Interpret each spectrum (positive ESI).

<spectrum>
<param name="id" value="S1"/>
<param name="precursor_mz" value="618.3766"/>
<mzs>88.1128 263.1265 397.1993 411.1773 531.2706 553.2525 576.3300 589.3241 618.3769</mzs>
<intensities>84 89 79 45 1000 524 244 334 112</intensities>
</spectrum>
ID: Losses from the precursor: C3H6 to 576.3300. Low-mass fragments fit 88.1128 C5H14N+. tR 185 s.

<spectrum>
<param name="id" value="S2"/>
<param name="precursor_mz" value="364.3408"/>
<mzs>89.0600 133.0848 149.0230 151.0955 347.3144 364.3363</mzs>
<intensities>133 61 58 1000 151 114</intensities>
<label>"" "" "" "C6H15O4+" "C20H43O4+ (NH3 lost)" ""</label>
</spectrum>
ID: Tentatively 2-[2-(2-tetradecoxyethoxy)ethoxy]ethanol, CCCCCCCCCCCCCCOCCOCCOCCO or a related isomer (C20H42O4, [M+NH4]+). Likely class: Organooxygen compounds. tR 166 s.
Ranked candidates for C20H42O4 [M+NH4]+: 57% 2-[2-(2-tetradecoxyethoxy)ethoxy]ethanol, CCCCCCCCCCCCCCOCCOCCOCCO | 43% other

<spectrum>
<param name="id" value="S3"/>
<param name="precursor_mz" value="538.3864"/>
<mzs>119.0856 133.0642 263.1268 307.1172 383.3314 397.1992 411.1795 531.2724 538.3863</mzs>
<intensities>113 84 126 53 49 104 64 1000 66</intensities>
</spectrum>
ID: The ion is C27H57NO7P+. Much of the strong signal is not assigned to this ion. tR 171 s.

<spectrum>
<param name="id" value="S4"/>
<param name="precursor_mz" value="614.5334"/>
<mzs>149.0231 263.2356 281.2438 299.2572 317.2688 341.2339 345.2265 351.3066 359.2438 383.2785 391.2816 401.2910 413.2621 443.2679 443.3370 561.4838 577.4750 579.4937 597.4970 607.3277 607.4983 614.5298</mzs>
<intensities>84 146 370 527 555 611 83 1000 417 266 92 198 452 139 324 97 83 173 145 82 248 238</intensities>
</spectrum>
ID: Best ion formula, uncertain: C36H72NO6+. Much of the strong signal is not assigned to this ion. tR 193 s.

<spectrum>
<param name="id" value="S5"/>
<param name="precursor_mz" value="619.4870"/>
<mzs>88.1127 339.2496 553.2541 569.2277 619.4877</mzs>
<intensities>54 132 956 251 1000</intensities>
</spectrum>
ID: Best ion formula, uncertain: C36H68NaO6+. Another ion of the same compound would help confirm this. tR 167 s.

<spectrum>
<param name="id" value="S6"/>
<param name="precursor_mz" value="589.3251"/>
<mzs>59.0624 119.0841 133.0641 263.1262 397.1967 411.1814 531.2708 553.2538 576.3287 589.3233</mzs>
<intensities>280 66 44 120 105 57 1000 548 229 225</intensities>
<label>"" "C9H11+" "C9H9O+" "C15H19O4+" "C24H29O5+" "" "C33H39O6+ (C2H6N2 lost)" "" "" "precursor"</label>
</spectrum>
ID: Best ion formula, uncertain: C35H45N2O6+. Another ion of the same compound would help confirm this. tR 185 s.

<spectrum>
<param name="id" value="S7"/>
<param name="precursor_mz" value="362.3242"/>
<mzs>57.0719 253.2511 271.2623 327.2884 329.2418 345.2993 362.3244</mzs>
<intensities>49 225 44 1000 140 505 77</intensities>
<label>"" "C17H33O+" "C17H35O2+ (C3H9NO2 lost)" "C20H39O3+ (H2O + NH3 lost)" "" "C20H41O4+ (NH3 lost)" "precursor"</label>
</spectrum>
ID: Likely the lipid MG 17:0 (C20H40O4, [M+NH4]+). tR 190 s.

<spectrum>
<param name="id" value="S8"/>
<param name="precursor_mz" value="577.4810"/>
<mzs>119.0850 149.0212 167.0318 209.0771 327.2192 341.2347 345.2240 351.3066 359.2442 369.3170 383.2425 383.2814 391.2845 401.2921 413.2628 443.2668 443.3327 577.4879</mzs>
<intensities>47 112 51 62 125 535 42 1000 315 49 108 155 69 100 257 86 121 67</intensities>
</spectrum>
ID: Best ion formula, uncertain: C36H65O5+. A better scan would help confirm this. Much of the strong signal is not assigned to this ion. tR 192 s.

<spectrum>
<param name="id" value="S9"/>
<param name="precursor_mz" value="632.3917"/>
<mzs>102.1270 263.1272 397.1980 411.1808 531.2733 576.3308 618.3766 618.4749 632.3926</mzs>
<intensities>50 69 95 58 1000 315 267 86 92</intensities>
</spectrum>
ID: Losses from the precursor: C4H8 to 576.3308. Low-mass fragments fit 102.1270 C6H16N+. tR 172 s.

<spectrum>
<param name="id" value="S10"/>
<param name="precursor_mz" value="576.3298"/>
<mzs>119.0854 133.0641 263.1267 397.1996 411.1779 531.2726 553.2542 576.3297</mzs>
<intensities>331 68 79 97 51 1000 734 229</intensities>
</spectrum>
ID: Losses from the precursor: C2H7N to 531.2726. Low-mass fragments fit 119.0854 C9H11+. tR 185 s.

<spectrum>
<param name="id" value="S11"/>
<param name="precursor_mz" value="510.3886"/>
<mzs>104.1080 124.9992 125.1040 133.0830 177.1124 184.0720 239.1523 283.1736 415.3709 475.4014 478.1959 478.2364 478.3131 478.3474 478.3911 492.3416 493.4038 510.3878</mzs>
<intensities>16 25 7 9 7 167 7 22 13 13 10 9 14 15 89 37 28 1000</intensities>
<label>"" "C2H6O4P+" "" "" "" "C5H15NO4P+" "" "" "" "" "" "" "" "" "" "" "" "precursor"</label>
</spectrum>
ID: Ion C26H57NO6P+, likely [M+H]+ of C26H56NO6P; structure open. A better scan would help confirm this. tR 183 s.

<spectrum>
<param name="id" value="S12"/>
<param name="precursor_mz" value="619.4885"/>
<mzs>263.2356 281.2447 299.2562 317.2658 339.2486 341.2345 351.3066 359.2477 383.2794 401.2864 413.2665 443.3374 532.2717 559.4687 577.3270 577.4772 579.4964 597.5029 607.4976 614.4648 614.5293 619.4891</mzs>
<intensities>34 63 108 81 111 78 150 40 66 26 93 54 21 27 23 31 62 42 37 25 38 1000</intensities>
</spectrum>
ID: Losses from the precursor: C2H2O to 577.4772, C2H4O2 to 559.4687. tR 193 s.

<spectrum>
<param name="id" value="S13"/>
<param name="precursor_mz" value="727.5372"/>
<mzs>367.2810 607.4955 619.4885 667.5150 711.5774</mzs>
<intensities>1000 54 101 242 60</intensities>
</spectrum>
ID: Ranked ion formulas (unconfirmed): C40H76N2O7P+, score 0.13. Losses from the precursor: C2H4O2 to 667.5150. tR 193 s.

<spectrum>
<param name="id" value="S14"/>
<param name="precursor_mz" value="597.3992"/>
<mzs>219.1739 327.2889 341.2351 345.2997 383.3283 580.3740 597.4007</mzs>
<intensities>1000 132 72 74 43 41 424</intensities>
<label>"C15H23O+" "C20H39O3+" "" "" "" "C34H50N3O5+ (NH3 lost)" "precursor"</label>
</spectrum>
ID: Tentatively Cn1c(=O)n(Cc2cc(C(C)(C)C)c(O)c(C(C)(C)C)c2)c(=O)n(Cc2cc(C(C)(C)C)c(O)c(C(C)(C)C)c2)c1=O (C34H49N3O5, [M+NH4]+). Likely class: Benzene and substituted derivatives. tR 190 s.
Ranked candidates for C34H49N3O5 [M+NH4]+: 64% Cn1c(=O)n(Cc2cc(C(C)(C)C)c(O)c(C(C)(C)C)c2)c(=O)n(Cc2cc(C(C)(C)C)c(O)c(C(C)(C)C)c2)c1=O | 36% other

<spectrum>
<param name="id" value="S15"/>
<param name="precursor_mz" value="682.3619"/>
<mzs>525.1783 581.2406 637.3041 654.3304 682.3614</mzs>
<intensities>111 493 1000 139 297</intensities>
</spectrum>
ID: Ranked ion formulas (unconfirmed): C31H56NO15+, score 0.37. Losses from the precursor: C2H4 to 654.3304, C2H7N to 637.3041. tR 173 s.

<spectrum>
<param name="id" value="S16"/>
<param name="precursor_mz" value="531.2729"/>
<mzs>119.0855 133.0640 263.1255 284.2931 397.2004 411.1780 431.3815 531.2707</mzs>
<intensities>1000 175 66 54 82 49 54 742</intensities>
<label>"C9H11+" "C9H9O+" "C15H19O4+" "" "C24H29O5+" "C24H27O6+" "" "precursor"</label>
</spectrum>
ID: Best ion formula, uncertain: C33H39O6+. Another ion of the same compound would help confirm this. tR 184 s.

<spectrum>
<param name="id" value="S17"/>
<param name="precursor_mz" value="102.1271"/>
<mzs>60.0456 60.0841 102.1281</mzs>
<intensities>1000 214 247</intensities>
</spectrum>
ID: Best ion formula, uncertain: C6H16N+. Much of the strong signal is not assigned to this ion. tR 189 s.

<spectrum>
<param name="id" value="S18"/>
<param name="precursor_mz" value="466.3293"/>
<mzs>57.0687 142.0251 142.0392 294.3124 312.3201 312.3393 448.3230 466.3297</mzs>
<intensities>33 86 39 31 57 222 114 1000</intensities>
<label>"C4H9+" "C2H9NO4P+" "" "C20H40N+" "" "" "" "precursor"</label>
</spectrum>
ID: A weak lead: LPE O-18:1, C23H48NO6P, [M+H]+. tR 176 s.

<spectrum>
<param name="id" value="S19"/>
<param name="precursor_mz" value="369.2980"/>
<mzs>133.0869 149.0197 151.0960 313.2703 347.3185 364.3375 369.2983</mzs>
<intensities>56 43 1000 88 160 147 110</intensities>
<label>"" "" "C6H15O4+" "C19H37O3+ (CH5NaO lost)" "" "" "precursor"</label>
</spectrum>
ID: Tentatively 2-[2-(2-tetradecoxyethoxy)ethoxy]ethanol, CCCCCCCCCCCCCCOCCOCCOCCO or a related isomer (C20H42O4, [M+Na]+). Likely class: Organooxygen compounds. Another ion of the same compound would help confirm this. tR 166 s.

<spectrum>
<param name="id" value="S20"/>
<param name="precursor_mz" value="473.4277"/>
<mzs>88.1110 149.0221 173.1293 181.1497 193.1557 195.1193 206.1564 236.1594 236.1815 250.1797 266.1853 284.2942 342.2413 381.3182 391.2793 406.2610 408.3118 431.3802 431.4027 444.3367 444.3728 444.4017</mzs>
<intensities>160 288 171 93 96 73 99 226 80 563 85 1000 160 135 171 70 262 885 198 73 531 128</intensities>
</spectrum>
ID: Losses from the precursor: C3H6 to 431.3802. Low-mass fragments fit 88.1110 C5H14N+. tR 184 s.

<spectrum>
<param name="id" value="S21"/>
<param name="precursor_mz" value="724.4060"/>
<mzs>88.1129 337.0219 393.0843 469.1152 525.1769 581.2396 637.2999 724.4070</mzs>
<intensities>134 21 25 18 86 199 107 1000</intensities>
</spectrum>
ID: Ranked ion formulas (unconfirmed): C34H62NO15+, score 0.14. Low-mass fragments fit 88.1129 C5H14N+. tR 162 s.

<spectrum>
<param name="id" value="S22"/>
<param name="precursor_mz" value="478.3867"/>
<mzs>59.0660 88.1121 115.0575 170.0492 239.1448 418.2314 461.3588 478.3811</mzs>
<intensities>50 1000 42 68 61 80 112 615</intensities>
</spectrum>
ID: Losses from the precursor: NH3 to 461.3588. Low-mass fragments fit 88.1121 C5H14N+. tR 182 s.

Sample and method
Organism or sample type: Homo sapiens
Material: plasma
Dataset: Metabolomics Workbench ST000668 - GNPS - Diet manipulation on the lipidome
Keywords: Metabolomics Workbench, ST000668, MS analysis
